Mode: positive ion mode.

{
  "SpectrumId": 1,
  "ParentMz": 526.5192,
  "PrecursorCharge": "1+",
  "peak_list": [[57.0707,34,"C4H9+"],[67.0551,6,"C5H7+"],[69.0708,8,"C5H9+"],[70.0659,39],[71.0862,20,"C5H11+"],[81.0706,13,"C6H9+"],[83.0862,4,"C6H11+"],[85.1018,12,"C6H13+"],[88.0763,46],[95.0861,13,"C7H11+"],[102.0919,42],[109.1016,4,"C8H13+"],[178.0780,11],[179.0860,13],[205.1432,10],[255.2319,7],[270.2793,61],[283.2633,100],[284.2671,9],[288.2901,8,"C17H38NO2+"],[298.3110,5,"C19H40NO+"],[304.8725,7]]
}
Composition C33H68NO3+; not identified further. Retention time: 12.2 min. CE 55.

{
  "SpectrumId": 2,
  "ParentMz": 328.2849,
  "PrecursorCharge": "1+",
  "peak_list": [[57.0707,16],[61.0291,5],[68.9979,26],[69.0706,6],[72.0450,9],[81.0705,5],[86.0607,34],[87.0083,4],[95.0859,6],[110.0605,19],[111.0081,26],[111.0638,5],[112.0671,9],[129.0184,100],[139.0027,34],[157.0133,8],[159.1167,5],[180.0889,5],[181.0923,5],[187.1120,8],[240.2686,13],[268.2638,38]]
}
Ion formula probably C19H38NO3+. Another ion of the same compound would help confirm this. Retention time: 12.2 min. CE 55.

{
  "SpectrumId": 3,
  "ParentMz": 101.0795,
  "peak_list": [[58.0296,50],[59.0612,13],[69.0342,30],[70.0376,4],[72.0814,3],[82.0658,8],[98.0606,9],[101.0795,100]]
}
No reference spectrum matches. No formula scored well. Retention time: 12.2 min. CE 55.

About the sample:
Organism: Bacteroides fragilis
MS platform: Thermo Q-Exactive HF
Run details: time: 24 h; strain: ATCC 25285; material: microbial cells; treatment: 13C-labelled inulin tracer; method: Fmoc-derivatization-LC-HRMS
Study: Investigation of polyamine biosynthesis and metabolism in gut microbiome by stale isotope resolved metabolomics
